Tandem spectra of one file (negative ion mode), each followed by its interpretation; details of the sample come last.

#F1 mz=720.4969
59.0128 32 C2H3O2-
78.9578 82 O3P-
140.0110 34 C2H7NO4P-
163.0158 6 C5H8O4P-
196.0384 32
203.1792 10 C15H23-
239.2386 18
257.2270 39
301.2184 100
302.2194 8
303.2328 34
418.2715 14 C21H41NO5P-
434.2621 7
436.2814 29 C21H43NO6P-
The ion is C41H71NO7P-. (p = 1.00).

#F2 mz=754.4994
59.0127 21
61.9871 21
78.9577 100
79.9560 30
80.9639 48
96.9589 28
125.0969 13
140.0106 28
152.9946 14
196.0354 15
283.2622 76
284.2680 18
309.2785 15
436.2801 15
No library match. No confident formula.

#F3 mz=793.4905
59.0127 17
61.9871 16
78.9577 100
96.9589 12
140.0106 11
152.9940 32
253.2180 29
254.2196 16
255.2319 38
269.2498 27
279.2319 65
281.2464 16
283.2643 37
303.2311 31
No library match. No confident formula.

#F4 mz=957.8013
78.9577 100 O3P-
121.9680 4
168.0426 41 C4H11NO4P-
255.2322 5 C16H31O2-
269.2492 40
301.0163 15
673.5338 22
674.5272 6
829.2201 5
Likely the lipid SM 49:1;O2 (C54H109N2O6P, [M+HCOO]-). (p = 0.73).

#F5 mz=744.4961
59.0128 23 C2H3O2-
78.9578 100 O3P-
140.0109 30 C2H7NO4P-
152.9945 25
196.0384 23
253.2173 26
255.2329 43
279.2321 93 C18H31O2-
281.2471 45 C18H33O2-
283.2418 16 C21H31-
283.2674 13
301.2169 13
327.2320 28 C22H31O2-
434.2627 20 C21H41NO6P-
Ion formula probably C43H71NO7P-. Another ion of the same compound would help confirm this. (p = 0.90).

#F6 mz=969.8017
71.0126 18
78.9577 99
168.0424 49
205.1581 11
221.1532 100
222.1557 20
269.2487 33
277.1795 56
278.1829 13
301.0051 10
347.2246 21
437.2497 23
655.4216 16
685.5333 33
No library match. No confident formula.

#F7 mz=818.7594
59.0126 9 C2H3O2-
78.9576 20
116.9267 12
152.9944 17
279.2315 31 C18H31O2-
280.2354 18
281.2460 59 C18H33O2-
283.2629 100 C18H35O2-
284.2691 9
301.0275 5
303.2318 6 C20H31O2-
327.2299 8 C22H31O2-
Ion formula probably C52H100NO5-. (p = 0.70).

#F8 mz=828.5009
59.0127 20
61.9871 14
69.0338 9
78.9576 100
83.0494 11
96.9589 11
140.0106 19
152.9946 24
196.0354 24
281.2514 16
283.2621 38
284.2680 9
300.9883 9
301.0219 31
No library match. No confident formula.

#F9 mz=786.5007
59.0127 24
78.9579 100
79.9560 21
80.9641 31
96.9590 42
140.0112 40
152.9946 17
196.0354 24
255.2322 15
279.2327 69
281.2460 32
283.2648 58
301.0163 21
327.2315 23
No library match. No confident formula.

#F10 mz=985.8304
78.9576 100 O3P-
168.0422 63 C4H11NO4P-
227.2020 11
253.2167 12 C16H29O2-
257.1557 10
283.2617 52 C18H35O2-
284.2674 8
687.5388 38 C38H76N2O6P-
688.5469 6
Likely the lipid SM 51:1;O2 (C56H113N2O6P, [M+HCOO]-). (p = 0.88).

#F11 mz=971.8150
78.9577 100 O3P-
168.0426 61 C4H11NO4P-
225.0056 6 C8H6N2O4P-
283.2622 58 C18H35O2-
284.2680 8
673.5331 35
674.5272 8
Ion C56H112N2O8P-, likely [M+HCOO]- of C55H111N2O6P; structure open. (p = 0.77).

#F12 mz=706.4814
59.0125 37 C2H3O2-
78.9577 100 O3P-
96.9589 12
140.0106 25 C2H7NO4P-
152.9946 22
196.0384 21
225.2231 12
255.2322 24 C16H31O2-
257.2268 22 C19H29-
281.2464 19 C18H33O2-
283.2635 45 C18H35O2-
301.0275 19
301.2183 72
422.2661 29 C20H41NO6P-
Ion formula probably C40H69NO7P-. (p = 0.55).

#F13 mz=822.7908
61.9872 5
78.9578 6
280.2615 5 C18H34NO-
281.2454 4 C18H33O2-
283.2623 100 C18H35O2-
284.2680 10
Likely the lipid Cer 52:0;O4 (C52H105NO5, [M-H]-). (p = 0.76).

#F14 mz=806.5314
59.0127 7 C2H3O2-
61.9873 13
78.9578 89 O3P-
96.9589 15
140.0106 10 C2H7NO4P-
152.9947 15
196.0384 7
223.0259 7
226.9970 10
255.2322 6 C16H31O2-
281.2490 12
283.2625 100 C18H35O2-
284.2680 6
391.2339 7
Ion formula probably C45H77NO9P-. Likely class: Glycerophospholipids. (p = 0.78).

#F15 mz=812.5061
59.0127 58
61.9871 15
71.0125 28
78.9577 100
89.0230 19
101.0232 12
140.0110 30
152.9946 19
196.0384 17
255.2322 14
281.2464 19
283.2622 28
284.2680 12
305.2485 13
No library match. No confident formula.

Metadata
Study organism: Rattus norvegicus
Mass spectrometer: Thermo Q Exactive HF-X Orbitrap
This injection: method: negative ion mode, reversed phase HSS T3; chromatography: Reversed phase; ACQUITY UPLC HSS T3 (100 x 2.1mm,1.8um); material: Rat H9C2 cell line
Title: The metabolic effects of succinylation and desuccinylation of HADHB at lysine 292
